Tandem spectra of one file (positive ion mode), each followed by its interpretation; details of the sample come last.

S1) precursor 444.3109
strong (>30%): 444.311 [C27H42NO4+ (precursor)]
medium (5-30%): 265.159 283.169 [C19H23O2+] 426.300 [C27H40NO3+ (H2O lost)]
weak (<5%): 95.049 [C6H7O+] 95.085 [C7H11+] 99.044 [C5H7O2+] 107.085 [C8H11+] 109.065 [C7H9O+] 121.101 123.080 [C8H11O+] 124.112 [C8H14N+] 126.128 [C8H16N+] 135.080 [C9H11O+] 149.096 [C10H13O+] 151.075 [C9H11O2+] 165.091 [C10H13O2+] 173.096 [C12H13O+] 223.114 237.164 [C18H21+] 250.135 281.113 301.180 [C19H25O3+] 363.143 381.153 391.138 391.181 409.141
ID: C27H42NO4+; most likely C27H41NO4 as [M+H]+. No structure assigned. Elutes at 342 s.

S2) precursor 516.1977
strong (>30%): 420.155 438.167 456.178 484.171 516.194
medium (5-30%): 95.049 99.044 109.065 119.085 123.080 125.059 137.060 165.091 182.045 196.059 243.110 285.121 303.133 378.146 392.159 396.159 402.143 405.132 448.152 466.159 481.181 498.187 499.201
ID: Losses from the precursor: H2O to 498.187, CH4O to 484.171. Small ions: 165.091 C10H13O2+, 137.060 C8H9O2+, 123.080 C8H11O+, 119.085 C9H11+, 109.065 C7H9O+, 99.044 C5H7O2+, 95.049 C6H7O+. Elutes at 343 s.

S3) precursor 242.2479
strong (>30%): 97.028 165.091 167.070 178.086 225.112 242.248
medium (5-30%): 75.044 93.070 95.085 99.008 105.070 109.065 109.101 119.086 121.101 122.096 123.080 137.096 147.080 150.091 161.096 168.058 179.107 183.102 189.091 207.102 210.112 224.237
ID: Composition C15H32NO+; not identified further. This scan alone may not settle the call. Much of the strong signal is not assigned to this ion. Elutes at 344 s.

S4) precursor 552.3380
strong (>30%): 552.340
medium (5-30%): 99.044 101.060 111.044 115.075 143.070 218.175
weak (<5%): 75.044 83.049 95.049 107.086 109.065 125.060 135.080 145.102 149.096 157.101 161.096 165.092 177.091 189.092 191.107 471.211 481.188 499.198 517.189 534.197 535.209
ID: Ranked ion formulas (unconfirmed): C26H50NO11+, score 0.77. If C26H50NO11+: peaks explained: 218.175 C11H24NO3+, 191.107 C12H15O2+, 189.092 C12H13O2+, 177.091 C11H13O2+, 165.092 C10H13O2+, 161.096 C11H13O+, 157.101 C12H13+, 149.096 C10H13O+, 145.102 C11H13+, 143.070 C7H11O3+, 135.080 C9H11O+, 125.060 C7H9O2+, 115.075 C6H11O2+, 111.044 C6H7O2+, 109.065 C7H9O+, 107.086 C8H11+, 101.060 C5H9O2+, 99.044 C5H7O2+, 95.049 C6H7O+, 83.049 C5H7O+, 75.044 C3H7O2+. Elutes at 344 s.

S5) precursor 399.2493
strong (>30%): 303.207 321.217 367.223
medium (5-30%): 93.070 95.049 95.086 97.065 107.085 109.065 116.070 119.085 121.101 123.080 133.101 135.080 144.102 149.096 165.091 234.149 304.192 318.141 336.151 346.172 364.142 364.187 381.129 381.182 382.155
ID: Losses from the precursor: CH4O to 367.223. Small ions: 165.091 C10H13O2+, 149.096 C10H13O+, 144.102 C7H14NO2+, 135.080 C9H11O+, 133.101 C10H13+, 123.080 C8H11O+, 119.085 C9H11+, 116.070 C5H10NO2+, 109.065 C7H9O+, 107.085 C8H11+, 97.065 C6H9O+, 95.086 C7H11+, 95.049 C6H7O+, 93.070 C7H9+. Ranked ion formulas (unconfirmed): C20H35N2O6+, score 0.43. Elutes at 345 s.

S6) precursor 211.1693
strong (>30%): 95.049 [C6H7O+] 99.044 [C5H7O2+] 105.033 149.060
medium (5-30%): 93.070 [C7H9+] 105.070 [C8H9+] 107.085 [C8H11+] 109.065 [C7H9O+] 133.101 [C10H13+ (C3H10O2 lost)] 135.080 137.060 151.112 [C10H15O+ (C3H8O lost)] 153.091 [C9H13O2+ (C4H10 lost)] 169.122 [C10H17O2+ (C3H6 lost)]
weak (<5%): 193.122
ID: C13H23O2+; most likely C13H22O2 as [M+H]+. No structure assigned. Elutes at 346 s.

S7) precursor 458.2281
strong (>30%): 441.202 [C24H29N2O6+ (NH3 lost)]
medium (5-30%): 309.108 [C14H17N2O6+] 397.212 [C23H29N2O4+ (CH3NO2 lost)] 458.229 [C24H32N3O6+ (precursor)]
ID: Tentative composition C24H32N3O6+. Elutes at 347 s.

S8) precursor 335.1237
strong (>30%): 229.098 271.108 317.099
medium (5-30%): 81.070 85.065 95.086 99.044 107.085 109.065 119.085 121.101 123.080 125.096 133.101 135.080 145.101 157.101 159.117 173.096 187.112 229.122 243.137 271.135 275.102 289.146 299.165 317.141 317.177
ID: Losses from the precursor: CH2O2 + H2O to 271.108. Small ions: 159.117 C12H15+, 157.101 C12H13+, 145.101 C11H13+, 135.080 C9H11O+, 133.101 C10H13+, 125.096 C8H13O+, 123.080 C8H11O+, 119.085 C9H11+, 109.065 C7H9O+, 107.085 C8H11+, 99.044 C5H7O2+, 95.086 C7H11+, 85.065 C5H9O+, 81.070 C6H9+. Elutes at 347 s.

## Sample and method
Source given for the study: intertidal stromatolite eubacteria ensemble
Mass spectrometer: Q Exactive
Study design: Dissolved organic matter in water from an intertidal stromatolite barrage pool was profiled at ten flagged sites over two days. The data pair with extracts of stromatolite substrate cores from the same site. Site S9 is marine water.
Run details: method: C18 reverse phase, positive ESI, Q Exactive; site: S3; extract: methanol (100%); setting: stromatolite barrage pool; material: pool water (dissolved organic matter)
Study: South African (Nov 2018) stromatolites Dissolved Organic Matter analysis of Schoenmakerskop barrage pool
